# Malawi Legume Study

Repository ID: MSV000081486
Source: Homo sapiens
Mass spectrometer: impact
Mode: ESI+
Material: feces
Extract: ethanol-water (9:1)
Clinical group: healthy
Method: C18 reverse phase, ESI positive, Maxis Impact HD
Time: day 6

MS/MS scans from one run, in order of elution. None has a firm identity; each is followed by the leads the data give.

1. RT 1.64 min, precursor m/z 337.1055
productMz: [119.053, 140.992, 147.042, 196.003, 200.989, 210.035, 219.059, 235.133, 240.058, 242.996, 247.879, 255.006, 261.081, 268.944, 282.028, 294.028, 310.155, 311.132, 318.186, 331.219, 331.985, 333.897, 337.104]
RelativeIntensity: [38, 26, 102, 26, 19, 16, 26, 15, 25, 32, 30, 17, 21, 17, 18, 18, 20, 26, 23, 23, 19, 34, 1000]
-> Ion formula C18H18NaO5+; adduct and structure open. Another ion of the same compound would help confirm this.

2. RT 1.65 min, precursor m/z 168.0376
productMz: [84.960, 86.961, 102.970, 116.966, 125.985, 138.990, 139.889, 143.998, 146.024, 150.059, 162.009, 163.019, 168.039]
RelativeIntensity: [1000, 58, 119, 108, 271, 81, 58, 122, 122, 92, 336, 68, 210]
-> Likely inorganic or metal-containing ion. A better scan would help confirm this.

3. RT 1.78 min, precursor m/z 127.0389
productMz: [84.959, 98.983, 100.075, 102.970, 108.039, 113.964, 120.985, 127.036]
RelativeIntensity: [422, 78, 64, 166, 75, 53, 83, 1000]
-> Likely inorganic or metal-containing ion.

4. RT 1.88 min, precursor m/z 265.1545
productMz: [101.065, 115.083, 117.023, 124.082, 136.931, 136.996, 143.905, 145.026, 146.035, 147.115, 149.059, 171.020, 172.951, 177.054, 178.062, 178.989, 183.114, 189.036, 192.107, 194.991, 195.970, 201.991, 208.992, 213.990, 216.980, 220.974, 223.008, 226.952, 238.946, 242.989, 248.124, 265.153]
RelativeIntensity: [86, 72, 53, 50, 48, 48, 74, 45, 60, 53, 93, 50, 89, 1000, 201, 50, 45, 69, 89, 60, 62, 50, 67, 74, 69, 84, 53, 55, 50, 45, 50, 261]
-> Tentatively Feruloylputrescine, COc1cc(C=CC(=O)NCCCCN)ccc1O or a related isomer (C14H20N2O3, [M+H]+).
Peaks: 149.059 C9H9O2+ | 177.054 C10H9O3+ loss of C4H12N2 | 183.114 C9H15N2O2+ loss of C5H6O | 265.153 C14H21N2O3+ precursor
Ranked candidates for C14H20N2O3 [M+H]+: Feruloylputrescine, COc1cc(C=CC(=O)NCCCCN)ccc1O (0.45) | COc1ccc(C=CC(=O)NCCCCN)cc1O (0.05) | none of these (0.50)

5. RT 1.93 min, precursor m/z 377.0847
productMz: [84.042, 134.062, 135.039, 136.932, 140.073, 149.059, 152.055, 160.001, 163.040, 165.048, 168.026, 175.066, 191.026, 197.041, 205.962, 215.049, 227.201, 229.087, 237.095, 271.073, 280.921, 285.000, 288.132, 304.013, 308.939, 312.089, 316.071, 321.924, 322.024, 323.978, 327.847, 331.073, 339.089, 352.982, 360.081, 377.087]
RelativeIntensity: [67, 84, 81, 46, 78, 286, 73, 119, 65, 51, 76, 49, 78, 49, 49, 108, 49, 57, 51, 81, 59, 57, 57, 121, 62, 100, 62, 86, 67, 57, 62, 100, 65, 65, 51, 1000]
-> Ion formula probably C16H18NaO9+. A better scan would help confirm this.

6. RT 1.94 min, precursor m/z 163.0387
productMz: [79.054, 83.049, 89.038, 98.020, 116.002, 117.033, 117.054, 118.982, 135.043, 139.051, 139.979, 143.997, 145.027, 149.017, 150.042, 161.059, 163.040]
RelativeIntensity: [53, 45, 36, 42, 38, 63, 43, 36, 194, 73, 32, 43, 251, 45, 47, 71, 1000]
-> Ion C9H7O3+, likely [M+H]+ of C9H6O3; structure open.

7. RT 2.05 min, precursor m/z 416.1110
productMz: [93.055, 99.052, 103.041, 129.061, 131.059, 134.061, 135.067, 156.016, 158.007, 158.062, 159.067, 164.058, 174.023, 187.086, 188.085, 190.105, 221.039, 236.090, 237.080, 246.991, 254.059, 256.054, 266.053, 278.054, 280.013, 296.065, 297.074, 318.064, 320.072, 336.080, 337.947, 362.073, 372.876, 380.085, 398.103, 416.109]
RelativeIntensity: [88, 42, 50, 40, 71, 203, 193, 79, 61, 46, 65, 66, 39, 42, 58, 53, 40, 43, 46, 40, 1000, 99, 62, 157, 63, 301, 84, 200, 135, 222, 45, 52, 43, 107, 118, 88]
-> [M+H]+ of C16H21N3O8S, probably Cc1cc(NS(=O)(=O)c2ccc(NC3OC(CO)C(O)C(O)C3O)cc2)no1.
Peaks: 93.055 C3H9O3+ | 131.059 C8H7N2+ | 134.061 C8H8NO+ | 158.062 C10H8NO+ | 187.086 C11H11N2O+ | 188.085 C7H14N3OS+ | 237.080 C9H17O5S+ | 246.991 C8H7O7S+ | 254.059 C10H12N3O3S+ from *Nc1ccc(S(=O)(=O)Nc2cc(C)on2)cc1 | 256.054 C13H10N3OS+ | 280.013 C8H10NO8S+ | 296.065 C15H10N3O4+ | 320.072 C14H14N3O4S+ loss of C2H8O4 | 398.103 C16H20N3O7S+ loss of H2O | 416.109 C16H22N3O8S+ precursor
Ranked candidates for C16H21N3O8S [M+H]+: Cc1cc(NS(=O)(=O)c2ccc(NC3OC(CO)C(O)C(O)C3O)cc2)no1 (0.73) | none of these (0.27)

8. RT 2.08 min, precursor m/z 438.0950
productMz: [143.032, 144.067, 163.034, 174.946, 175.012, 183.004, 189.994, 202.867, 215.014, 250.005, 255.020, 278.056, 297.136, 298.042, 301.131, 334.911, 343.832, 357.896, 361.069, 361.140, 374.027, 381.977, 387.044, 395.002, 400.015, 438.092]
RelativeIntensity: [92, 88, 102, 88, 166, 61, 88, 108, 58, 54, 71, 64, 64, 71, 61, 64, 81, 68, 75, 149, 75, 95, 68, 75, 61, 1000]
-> Tentatively Cc1cc(NS(=O)(=O)c2ccc(NC3OC(CO)C(O)C(O)C3O)cc2)no1 (C16H21N3O8S, [M+Na]+). Another ion of the same compound would help confirm this.
Peaks: 143.032 C4H8NaO4+ | 144.067 C6H10NO3+ | 175.012 C6H4N2NaO3+ | 189.994 C7H5NNaO2S+ | 255.020 C11H8N2NaO2S+ | 297.136 C15H21O6+ | 301.131 C14H21O7+ | 438.092 C16H21N3NaO8S+ precursor

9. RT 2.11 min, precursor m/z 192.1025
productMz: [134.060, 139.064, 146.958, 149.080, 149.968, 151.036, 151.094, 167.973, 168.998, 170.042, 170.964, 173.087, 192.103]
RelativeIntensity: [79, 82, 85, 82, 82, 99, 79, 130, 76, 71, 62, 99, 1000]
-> Ion formula probably C11H14NO2+.

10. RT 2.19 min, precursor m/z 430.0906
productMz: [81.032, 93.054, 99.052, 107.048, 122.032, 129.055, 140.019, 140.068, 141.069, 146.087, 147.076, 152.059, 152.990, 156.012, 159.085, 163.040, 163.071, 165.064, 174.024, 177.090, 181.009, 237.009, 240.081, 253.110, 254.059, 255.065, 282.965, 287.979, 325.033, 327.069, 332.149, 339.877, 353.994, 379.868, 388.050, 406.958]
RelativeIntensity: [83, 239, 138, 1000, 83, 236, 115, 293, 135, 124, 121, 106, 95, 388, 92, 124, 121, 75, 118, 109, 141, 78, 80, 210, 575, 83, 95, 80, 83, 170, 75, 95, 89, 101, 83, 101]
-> Tentatively Cc1cc(N(C2OC(C(=O)O)C(O)C(O)C2O)S(=O)(=O)c2ccc(N)cc2)no1 (C16H19N3O9S, [M+H]+). A better scan would help confirm this.
Peaks: 93.054 C3H9O3+ | 107.048 C7H7O+ | 129.055 C6H9O3+ | 140.019 C2H6NO6+ | 147.076 C5H11N2O3+ | 156.012 C6H6NO2S+ | 159.085 C8H15OS+ | 163.040 C9H7O3+ | 163.071 C5H11N2O4+ | 174.024 C2H8NO8+ | 181.009 C3H5N2O7+ | 240.081 C10H14N3O2S+ | 254.059 C10H12N3O3S+ | 287.979 C9H6NO8S+
Ranked candidates for C16H19N3O9S [M+H]+: Cc1cc(N(C2OC(C(=O)O)C(O)C(O)C2O)S(=O)(=O)c2ccc(N)cc2)no1 (0.62) | Cc1cc(N(C(=O)C2OC(O)C(O)C(O)C2O)S(=O)(=O)c2ccc(N)cc2)no1 (0.03) | none of these (0.35)

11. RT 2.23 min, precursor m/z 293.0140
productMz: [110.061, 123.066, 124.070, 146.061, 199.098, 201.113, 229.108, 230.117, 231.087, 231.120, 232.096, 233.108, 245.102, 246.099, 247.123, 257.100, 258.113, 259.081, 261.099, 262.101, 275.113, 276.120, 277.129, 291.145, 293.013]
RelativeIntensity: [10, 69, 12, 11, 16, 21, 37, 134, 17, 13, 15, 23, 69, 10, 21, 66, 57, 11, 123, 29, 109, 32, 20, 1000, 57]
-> Ion formula probably C9H10N4NaO2S2+. A better scan would help confirm this. Much of the strong signal is not assigned to this ion.

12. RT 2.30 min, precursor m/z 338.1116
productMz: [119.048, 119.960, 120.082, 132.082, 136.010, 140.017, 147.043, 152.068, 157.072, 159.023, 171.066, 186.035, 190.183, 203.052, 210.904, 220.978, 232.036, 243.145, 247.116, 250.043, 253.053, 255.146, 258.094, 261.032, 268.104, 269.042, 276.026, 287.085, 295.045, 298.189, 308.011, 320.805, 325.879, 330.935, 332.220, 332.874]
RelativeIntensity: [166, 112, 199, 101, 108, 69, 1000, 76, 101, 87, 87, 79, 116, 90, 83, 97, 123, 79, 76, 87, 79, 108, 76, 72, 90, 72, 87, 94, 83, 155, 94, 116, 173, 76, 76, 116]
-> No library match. Formula: undetermined. Fragments with one fitting formula: 132.082 C9H10N+, 120.082 C8H10N+.

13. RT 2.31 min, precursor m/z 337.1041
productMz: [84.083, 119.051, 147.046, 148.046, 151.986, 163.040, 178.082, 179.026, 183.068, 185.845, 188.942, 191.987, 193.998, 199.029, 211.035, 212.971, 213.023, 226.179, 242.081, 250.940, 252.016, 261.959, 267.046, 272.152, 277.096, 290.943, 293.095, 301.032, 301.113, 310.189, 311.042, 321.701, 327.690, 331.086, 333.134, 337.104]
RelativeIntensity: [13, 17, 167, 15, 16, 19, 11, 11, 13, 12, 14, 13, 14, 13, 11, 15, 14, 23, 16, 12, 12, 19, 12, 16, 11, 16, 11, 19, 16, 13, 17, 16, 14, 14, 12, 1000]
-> [M+Na]+ of C18H18O5, probably Diethylene glycol dibenzoate, O=C(OCCOCCOC(=O)c1ccccc1)c1ccccc1. Another ion of the same compound would help confirm this.
Peaks: 147.046 C9H7O2+ | 163.040 C9H7O3+ | 211.035 C11H8NaO3+ | 337.104 C18H18NaO5+ precursor

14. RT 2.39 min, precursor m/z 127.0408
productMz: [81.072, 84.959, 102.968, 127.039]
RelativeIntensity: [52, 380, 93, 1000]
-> Likely inorganic or metal-containing ion.

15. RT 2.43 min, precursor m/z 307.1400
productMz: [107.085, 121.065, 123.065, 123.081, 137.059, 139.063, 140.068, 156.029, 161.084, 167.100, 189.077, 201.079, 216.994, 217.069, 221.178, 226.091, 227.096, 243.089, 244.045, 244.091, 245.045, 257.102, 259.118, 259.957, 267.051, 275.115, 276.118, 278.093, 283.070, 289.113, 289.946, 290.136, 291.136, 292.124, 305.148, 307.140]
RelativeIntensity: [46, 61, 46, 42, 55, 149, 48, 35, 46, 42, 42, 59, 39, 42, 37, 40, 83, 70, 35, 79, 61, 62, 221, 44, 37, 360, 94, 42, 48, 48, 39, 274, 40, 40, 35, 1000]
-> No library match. Ranked ion formulas (unconfirmed): C14H19N4O4+ (score 0.26, explains 70%). Mass differences fit CH4O to 275.115. Fragments with one fitting formula: 107.085 C8H11+.
